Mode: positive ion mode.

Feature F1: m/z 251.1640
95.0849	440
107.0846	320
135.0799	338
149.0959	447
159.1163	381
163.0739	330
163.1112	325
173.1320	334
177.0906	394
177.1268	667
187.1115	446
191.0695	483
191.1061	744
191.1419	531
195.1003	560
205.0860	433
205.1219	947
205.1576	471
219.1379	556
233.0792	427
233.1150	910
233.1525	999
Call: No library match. No formula scored well. Losses from the precursor: H2O to 233.1525, C2H6O to 205.1219, C4H8 to 195.1003, C2H4O2 to 191.1419. Small ions: 173.1320 C13H17+, 163.1112 C11H15O+, 159.1163 C12H15+, 149.0959 C10H13O+, 135.0799 C9H11O+, 107.0846 C8H11+, 95.0849 C7H11+. Observed at 0.2 min.

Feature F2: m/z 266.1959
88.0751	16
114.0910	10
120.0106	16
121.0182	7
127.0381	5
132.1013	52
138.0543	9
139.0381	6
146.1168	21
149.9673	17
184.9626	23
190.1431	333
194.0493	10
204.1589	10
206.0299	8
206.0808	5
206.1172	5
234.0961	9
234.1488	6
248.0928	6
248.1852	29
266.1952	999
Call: Likely formula C12H27NO5 ([M+H]+, ion C12H28NO5+). Confidence 0.81. Observed at 0.7 min.
Candidates for C12H27NO5 [M+H]+, with the chance of each: 0.15 CC(O)COCCN(CCO)CCOCC(C)O (in silico) | 0.05 OCCCOCCN(CCO)CCOCCCO (in silico) | 0.80 other
Peak formulas, by exact mass: m/z 88.0751 C4H10NO+ loss of C8H18O4 | m/z 132.1013 C6H14NO2+ loss of C6H14O3 | m/z 146.1168 C7H16NO2+ loss of C5H12O3 | m/z 190.1431 C9H20NO3+ loss of C3H8O2 | m/z 248.1852 C12H26NO4+ loss of H2O | m/z 266.1952 C12H28NO5+ precursor

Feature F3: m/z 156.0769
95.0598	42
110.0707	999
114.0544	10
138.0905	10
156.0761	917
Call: [M+H]+ of C6H9N3O2; a weak lead is histidine, NC(Cc1c[nH]cn1)C(=O)O or something close to it. Confidence 0.52. Observed at 0.7 min.
Candidates for C6H9N3O2 [M+H]+, with the chance of each: 0.46 histidine, NC(Cc1c[nH]cn1)C(=O)O | 0.05 3-(1-Pyrazolyl)-alanine, NC(Cn1cccn1)C(=O)O | 0.05 Cc1ncc(N)n1CC(=O)O (in silico) | 0.44 other
Peak formulas, by exact mass: m/z 95.0598 C5H7N2+ loss of CH3NO2 | m/z 110.0707 C5H8N3+ loss of CH2O2 | m/z 156.0761 C6H10N3O2+ precursor

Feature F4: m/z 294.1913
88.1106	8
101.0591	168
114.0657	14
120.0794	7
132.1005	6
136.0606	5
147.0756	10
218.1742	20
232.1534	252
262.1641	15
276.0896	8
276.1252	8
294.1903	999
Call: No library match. Ranked ion formulas (unconfirmed): C13H28NO6+ (62% of fragment height). If C13H28NO6+: fragment formulas: 262.1641 C12H24NO5+, 232.1534 C11H22NO4+, 218.1742 C11H24NO3+, 101.0591 C5H9O2+. Observed at 1.4 min.

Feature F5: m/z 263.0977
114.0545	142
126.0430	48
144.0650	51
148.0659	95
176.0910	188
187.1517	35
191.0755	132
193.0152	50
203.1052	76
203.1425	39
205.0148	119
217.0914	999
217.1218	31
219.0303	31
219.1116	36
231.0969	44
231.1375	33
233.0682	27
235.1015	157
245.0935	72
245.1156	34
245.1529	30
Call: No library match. No formula scored well. Losses from the precursor: CO to 235.1015, CH2O2 to 217.0914. Observed at 1.6 min.

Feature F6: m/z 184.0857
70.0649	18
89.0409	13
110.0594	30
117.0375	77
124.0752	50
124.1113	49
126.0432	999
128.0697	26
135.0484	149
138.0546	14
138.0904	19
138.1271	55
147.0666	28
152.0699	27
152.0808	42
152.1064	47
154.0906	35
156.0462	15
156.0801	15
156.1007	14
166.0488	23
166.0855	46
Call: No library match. No formula scored well. Small ions: 124.0752 C7H10NO+. Observed at 1.6 min.

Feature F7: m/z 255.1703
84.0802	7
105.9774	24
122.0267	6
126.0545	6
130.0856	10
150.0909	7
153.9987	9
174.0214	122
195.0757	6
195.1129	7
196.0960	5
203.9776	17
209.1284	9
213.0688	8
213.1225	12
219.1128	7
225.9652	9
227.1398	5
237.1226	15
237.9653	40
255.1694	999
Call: Best ion formula, uncertain: C13H23N2O3+. This ion alone may not settle the call. Observed at 2.0 min.

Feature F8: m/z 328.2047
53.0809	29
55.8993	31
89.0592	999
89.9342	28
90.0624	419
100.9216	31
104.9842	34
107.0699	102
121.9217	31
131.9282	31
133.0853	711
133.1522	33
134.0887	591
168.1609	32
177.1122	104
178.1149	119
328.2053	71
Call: C14H30O8, seen as [M+H]+; assigned to heptaethylene glycol, OCCOCCOCCOCCOCCOCCOCCO. Class: Organooxygen compounds. What was isolated is the M+1 isotope of that ion. Confidence 0.92. Observed at 2.9 min.

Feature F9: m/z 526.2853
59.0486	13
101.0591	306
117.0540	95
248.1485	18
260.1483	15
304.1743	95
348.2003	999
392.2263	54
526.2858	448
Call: Best ion formula, uncertain: C21H45NNaO12+. This ion alone may not settle the call. Observed at 5.0 min.

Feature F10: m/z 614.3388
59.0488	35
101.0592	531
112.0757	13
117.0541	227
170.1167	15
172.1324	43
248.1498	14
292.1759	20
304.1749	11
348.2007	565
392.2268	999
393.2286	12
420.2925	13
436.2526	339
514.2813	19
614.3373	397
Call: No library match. Ranked ion formulas (unconfirmed): C27H52NO14+ (90% of fragment height). If C27H52NO14+: fragment formulas: 436.2526 C20H38NO9+, 392.2268 C18H34NO8+, 348.2007 C16H30NO7+, 172.1324 C9H18NO2+, 117.0541 C5H9O3+, 101.0592 C5H9O2+. Observed at 5.4 min.

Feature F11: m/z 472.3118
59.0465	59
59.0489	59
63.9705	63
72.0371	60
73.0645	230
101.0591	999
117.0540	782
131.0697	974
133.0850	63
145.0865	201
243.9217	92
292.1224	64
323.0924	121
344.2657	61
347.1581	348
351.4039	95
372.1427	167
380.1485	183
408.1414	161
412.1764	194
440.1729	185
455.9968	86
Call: Best ion formula, uncertain: C21H46NO10+. Confidence 0.51. Observed at 5.8 min.
Peak formulas, by exact mass: m/z 59.0489 C3H7O+ | m/z 73.0645 C4H9O+ | m/z 101.0591 C5H9O2+ | m/z 117.0540 C5H9O3+ | m/z 131.0697 C6H11O3+ | m/z 133.0850 C6H13O3+

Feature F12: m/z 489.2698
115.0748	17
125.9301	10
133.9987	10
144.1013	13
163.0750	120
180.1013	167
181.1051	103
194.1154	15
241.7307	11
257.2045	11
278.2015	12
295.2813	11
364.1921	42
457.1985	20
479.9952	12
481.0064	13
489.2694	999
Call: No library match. No formula scored well. Small ions: 144.1013 C7H14NO2+, 115.0748 C6H11O2+. Observed at 6.2 min.

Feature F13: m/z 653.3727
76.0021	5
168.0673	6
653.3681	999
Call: Best ion formula, uncertain: C29H58NaO14+. This ion alone may not settle the call. Observed at 6.4 min.

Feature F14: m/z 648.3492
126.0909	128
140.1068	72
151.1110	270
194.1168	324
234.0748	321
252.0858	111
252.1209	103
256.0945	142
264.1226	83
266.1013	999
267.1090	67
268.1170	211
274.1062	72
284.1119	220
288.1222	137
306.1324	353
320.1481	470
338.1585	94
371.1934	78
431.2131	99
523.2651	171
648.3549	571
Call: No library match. Ranked ion formulas (unconfirmed): C33H50N3O10+ (92% of fragment height); C34H54N3O5S2+ (100% of fragment height). Small ions: 151.1110 C10H15O+, 140.1068 C8H14NO+, 126.0909 C7H12NO+. Observed at 6.7 min.

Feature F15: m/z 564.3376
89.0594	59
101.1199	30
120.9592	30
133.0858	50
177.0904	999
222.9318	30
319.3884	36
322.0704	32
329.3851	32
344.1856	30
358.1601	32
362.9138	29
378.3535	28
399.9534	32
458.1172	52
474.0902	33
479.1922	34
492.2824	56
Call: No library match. Ranked ion formulas (unconfirmed): C27H50NO11+ (43% of fragment height). Small ions: 133.0858 C6H13O3+, 89.0594 C4H9O2+. Observed at 6.8 min.

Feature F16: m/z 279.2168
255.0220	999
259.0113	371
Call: The ion is C14H31O5+. This scan alone may not settle the call. Observed at 7.0 min.

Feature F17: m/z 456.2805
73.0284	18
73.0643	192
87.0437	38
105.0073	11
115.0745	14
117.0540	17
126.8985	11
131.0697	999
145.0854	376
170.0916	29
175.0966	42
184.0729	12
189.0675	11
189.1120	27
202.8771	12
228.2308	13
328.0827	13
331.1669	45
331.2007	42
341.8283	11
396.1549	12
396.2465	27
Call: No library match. No formula scored well. Small ions: 145.0854 C7H13O3+, 131.0697 C6H11O3+, 73.0643 C4H9O+. Observed at 7.0 min.

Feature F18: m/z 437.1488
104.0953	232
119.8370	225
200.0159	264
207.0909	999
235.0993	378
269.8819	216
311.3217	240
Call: Tentatively Losartan carboxylic acid, CCCCc1nc(Cl)c(C(=O)O)n1Cc1ccc(-c2ccccc2-c2nn[nH]n2)cc1 (C22H21ClN6O2, [M+H]+). Confidence 0.61. Observed at 7.5 min.
Candidates for C22H21ClN6O2 [M+H]+, with the chance of each: 0.61 Losartan carboxylic acid, CCCCc1nc(Cl)c(C(=O)O)n1Cc1ccc(-c2ccccc2-c2nn[nH]n2)cc1 | 0.39 other
Peak formulas, by exact mass: m/z 207.0909 C14H11N2+ | m/z 235.0993 C13H16ClN2+

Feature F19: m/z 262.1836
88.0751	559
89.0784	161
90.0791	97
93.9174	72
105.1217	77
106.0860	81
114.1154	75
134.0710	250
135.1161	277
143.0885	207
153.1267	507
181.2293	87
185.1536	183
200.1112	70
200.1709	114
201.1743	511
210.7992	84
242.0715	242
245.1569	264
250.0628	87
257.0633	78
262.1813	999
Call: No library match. No formula scored well. Losses from the precursor: NH3 to 245.1569. Small ions: 106.0860 C4H12NO2+, 88.0751 C4H10NO+. Observed at 8.0 min.

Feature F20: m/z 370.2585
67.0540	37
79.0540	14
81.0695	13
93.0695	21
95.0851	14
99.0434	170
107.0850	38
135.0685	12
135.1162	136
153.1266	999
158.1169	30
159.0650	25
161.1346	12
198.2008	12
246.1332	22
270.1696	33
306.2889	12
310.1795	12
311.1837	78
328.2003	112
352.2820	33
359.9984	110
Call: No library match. Ranked ion formulas (unconfirmed): C20H36NO5+ (75% of fragment height). If C20H36NO5+: fragments: 311.1837 C17H27O5+, 153.1266 C10H17O+, 135.1162 C10H15+, 99.0434 C5H7O2+. Observed at 8.2 min.

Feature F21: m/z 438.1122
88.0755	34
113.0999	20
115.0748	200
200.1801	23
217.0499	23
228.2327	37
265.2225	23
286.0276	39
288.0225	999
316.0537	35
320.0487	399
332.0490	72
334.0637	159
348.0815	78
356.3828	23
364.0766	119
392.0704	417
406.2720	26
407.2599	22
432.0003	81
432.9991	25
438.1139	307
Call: Best ion formula, uncertain: C21H23ClNO7+. What was isolated is the M+2 isotope of that ion. Observed at 8.4 min.

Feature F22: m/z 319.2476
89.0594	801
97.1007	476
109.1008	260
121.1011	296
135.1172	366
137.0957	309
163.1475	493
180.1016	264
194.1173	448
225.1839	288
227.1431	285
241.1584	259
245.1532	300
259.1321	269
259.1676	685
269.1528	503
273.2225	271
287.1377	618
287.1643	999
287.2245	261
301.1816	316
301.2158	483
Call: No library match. No formula scored well. Small ions: 109.1008 C8H13+, 97.1007 C7H13+, 89.0594 C4H9O2+. Observed at 8.9 min.

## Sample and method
Source given for the study: environmental samples
Mass spectrometer: LTQ Orbitrap Elite
Sample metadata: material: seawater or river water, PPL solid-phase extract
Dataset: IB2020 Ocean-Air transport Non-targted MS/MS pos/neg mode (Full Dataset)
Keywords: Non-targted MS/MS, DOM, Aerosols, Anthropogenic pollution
